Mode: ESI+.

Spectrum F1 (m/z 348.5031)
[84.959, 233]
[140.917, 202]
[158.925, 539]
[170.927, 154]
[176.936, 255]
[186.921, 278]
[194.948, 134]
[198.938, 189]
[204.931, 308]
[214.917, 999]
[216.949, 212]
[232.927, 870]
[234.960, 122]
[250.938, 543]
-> Likely inorganic or metal-containing ion. tR 0.2 min.

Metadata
Organism or sample type: Mus musculus
Instrument: impact
Study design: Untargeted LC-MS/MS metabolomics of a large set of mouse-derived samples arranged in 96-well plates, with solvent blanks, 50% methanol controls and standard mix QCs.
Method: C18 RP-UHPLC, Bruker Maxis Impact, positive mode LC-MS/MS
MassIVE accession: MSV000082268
